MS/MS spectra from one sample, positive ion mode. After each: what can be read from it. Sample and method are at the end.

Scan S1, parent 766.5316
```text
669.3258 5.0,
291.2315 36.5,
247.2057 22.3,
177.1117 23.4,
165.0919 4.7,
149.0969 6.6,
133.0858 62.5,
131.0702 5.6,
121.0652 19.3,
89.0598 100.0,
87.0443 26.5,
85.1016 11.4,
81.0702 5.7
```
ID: Tentatively CCCCCCCCCc1ccc(OCCOCCOCCOCCOCCOCCOCCOCCOCCOCCOCCOCCO)cc1 or a related isomer (C39H72O13, [M+NH4]+). Confidence 0.52. It comes off at 636 s.
Structure candidates for C39H72O13 [M+NH4]+, most likely first: CCCCCCCCCc1ccc(OCCOCCOCCOCCOCCOCCOCCOCCOCCOCCOCCOCCO)cc1: 0.33; CCCCCCC(C)(C)c1ccc(OCCOCCOCCOCCOCCOCCOCCOCCOCCOCCOCCOCCO)cc1: 0.04; other: 0.63
Peaks: 291.2315 C19H31O2+; 247.2057 C17H27O+; 177.1117 C8H17O4+; 165.0919 C10H13O2+; 149.0969 C10H13O+; 133.0858 C6H13O3+; 131.0702 C6H11O3+; 121.0652 C8H9O+; 89.0598 C4H9O2+; 87.0443 C4H7O2+; 85.1016 C6H13+; 81.0702 C6H9+

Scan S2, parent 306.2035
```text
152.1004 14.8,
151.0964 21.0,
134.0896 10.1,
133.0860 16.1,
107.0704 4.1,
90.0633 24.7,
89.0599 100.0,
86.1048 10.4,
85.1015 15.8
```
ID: Fragments with one fitting formula: 133.0860 C6H13O3+, 89.0599 C4H9O2+, 85.1015 C6H13+. No confident formula. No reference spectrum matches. It comes off at 638 s.

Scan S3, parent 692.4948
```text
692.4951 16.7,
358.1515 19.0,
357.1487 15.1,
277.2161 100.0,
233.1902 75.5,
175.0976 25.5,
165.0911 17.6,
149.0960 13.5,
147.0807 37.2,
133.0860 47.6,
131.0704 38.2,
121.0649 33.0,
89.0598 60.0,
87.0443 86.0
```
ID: Likely formula C36H66O11 ([M+NH4]+, ion C36H70NO11+). Confidence 0.90. It comes off at 638 s.
Structure candidates for C36H66O11 [M+NH4]+, most likely first: CCCCCCCCCc1ccc(OCCOCCOCCOCCOCCOCCOCCOCCOCCOCCOC)cc1: 0.10; other: 0.90
Peaks: 692.4951 C36H70NO11+ (precursor); 358.1515 C16H24NO8+; 277.2161 C18H29O2+; 233.1902 C16H25O+; 175.0976 C8H15O4+; 165.0911 C10H13O2+; 149.0960 C10H13O+; 147.0807 C10H11O+; 133.0860 C6H13O3+; 131.0704 C6H11O3+; 121.0649 C8H9O+; 89.0598 C4H9O2+; 87.0443 C4H7O2+

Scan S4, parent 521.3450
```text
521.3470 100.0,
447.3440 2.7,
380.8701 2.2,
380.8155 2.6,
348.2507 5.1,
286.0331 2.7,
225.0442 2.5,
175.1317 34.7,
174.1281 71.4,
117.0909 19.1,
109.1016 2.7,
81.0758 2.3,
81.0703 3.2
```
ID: Best ion formula, uncertain: C28H50NaO7+. This ion alone may not settle the call. It comes off at 645 s.

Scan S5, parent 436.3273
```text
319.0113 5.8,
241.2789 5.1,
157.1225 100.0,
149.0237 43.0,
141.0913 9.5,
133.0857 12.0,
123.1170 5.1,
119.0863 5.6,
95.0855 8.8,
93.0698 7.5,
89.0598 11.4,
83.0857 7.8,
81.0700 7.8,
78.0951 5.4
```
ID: Best ion formula, uncertain: C22H46NO7+. Confidence 0.64. It comes off at 652 s.
Structure candidates for C22H42O7 [M+NH4]+, most likely first: CCCCCCC(=O)OCCOCCOCCOCCOC(=O)CCCCCC: 0.35; other: 0.65
Peaks: 157.1225 C9H17O2+; 149.0237 C8H5O3+; 141.0913 C8H13O2+; 133.0857 C6H13O3+; 123.1170 C9H15+; 119.0863 C9H11+; 95.0855 C7H11+; 93.0698 C7H9+; 89.0598 C4H9O2+; 83.0857 C6H11+; 81.0700 C6H9+

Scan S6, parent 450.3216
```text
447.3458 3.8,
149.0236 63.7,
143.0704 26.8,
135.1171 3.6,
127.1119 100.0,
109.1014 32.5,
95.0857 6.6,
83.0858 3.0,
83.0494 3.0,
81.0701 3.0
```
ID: Best ion formula, uncertain: C26H44NO5+. Likely class: Benzene and substituted derivatives. Confidence 0.82. It comes off at 661 s.
Peaks: 149.0236 C8H5O3+; 143.0704 C7H11O3+; 127.1119 C8H15O+; 109.1014 C8H13+; 95.0857 C7H11+

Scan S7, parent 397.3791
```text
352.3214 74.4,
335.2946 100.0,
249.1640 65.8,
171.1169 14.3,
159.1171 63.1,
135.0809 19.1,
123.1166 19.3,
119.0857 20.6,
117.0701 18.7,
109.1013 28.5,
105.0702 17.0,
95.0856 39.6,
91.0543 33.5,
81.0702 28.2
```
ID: Losses from the precursor: C2H7N to 352.3214. Fragments with one fitting formula: 171.1169 C13H15+, 159.1171 C12H15+, 135.0809 C9H11O+, 123.1166 C9H15+, 119.0857 C9H11+, 117.0701 C9H9+, 109.1013 C8H13+, 105.0702 C8H9+, 95.0856 C7H11+, 91.0543 C7H7+, 81.0702 C6H9+. No confident formula. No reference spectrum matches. It comes off at 663 s.

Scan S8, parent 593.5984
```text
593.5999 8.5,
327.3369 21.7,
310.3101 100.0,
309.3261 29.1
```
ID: [M+H]+ of C38H76N2O2; probably CCCCCCCCCCCCCCCCCC(=O)NCCNC(=O)CCCCCCCCCCCCCCCCC or a near isomer. Confidence 0.75. It comes off at 665 s.
Structure candidates for C38H76N2O2 [M+H]+, most likely first: CCCCCCCCCCCCCCCCCC(=O)NCCNC(=O)CCCCCCCCCCCCCCCCC: 0.75; other: 0.25
Peaks: 593.5999 C38H77N2O2+ (precursor); 327.3369 C20H43N2O+; 310.3101 C20H40NO+; 309.3261 C20H41N2+

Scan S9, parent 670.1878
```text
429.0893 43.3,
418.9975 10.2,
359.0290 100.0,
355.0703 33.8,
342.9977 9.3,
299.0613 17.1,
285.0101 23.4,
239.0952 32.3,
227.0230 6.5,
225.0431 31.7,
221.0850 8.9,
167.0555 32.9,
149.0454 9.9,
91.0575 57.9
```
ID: Reads as siloxane background ion. Confidence 0.95. It comes off at 680 s.

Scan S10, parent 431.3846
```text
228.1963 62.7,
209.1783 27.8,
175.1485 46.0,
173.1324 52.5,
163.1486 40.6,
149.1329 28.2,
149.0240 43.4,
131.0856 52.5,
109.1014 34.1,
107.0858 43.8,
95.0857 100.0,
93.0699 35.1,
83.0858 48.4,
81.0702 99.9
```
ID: Formula candidates: C24H51N2O4+ 0.66. Under C24H51N2O4+: main product ions: 228.1963 C13H26NO2+, 175.1485 C13H19+, 173.1324 C13H17+, 163.1486 C12H19+, 149.1329 C11H17+, 131.0856 C10H11+, 109.1014 C8H13+, 107.0858 C8H11+, 95.0857 C7H11+, 93.0699 C7H9+, 83.0858 C6H11+, 81.0702 C6H9+. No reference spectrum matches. It comes off at 682 s.

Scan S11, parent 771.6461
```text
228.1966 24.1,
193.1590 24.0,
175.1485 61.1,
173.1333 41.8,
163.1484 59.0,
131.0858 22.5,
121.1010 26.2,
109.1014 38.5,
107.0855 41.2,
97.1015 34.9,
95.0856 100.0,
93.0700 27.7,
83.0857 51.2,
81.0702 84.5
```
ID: Fragments with one fitting formula: 173.1333 C13H17+, 163.1484 C12H19+, 131.0858 C10H11+, 121.1010 C9H13+, 109.1014 C8H13+, 107.0855 C8H11+, 97.1015 C7H13+, 95.0856 C7H11+, 93.0700 C7H9+, 83.0857 C6H11+, 81.0702 C6H9+. No confident formula. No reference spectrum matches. It comes off at 686 s.

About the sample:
Source given for the study: environmental samples
Acquired on: Q-Exactive
Preparation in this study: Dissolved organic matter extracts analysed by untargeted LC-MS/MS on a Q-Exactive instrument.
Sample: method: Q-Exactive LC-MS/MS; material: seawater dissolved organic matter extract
Title: DOM Scripps Pier - 02162016
Accession: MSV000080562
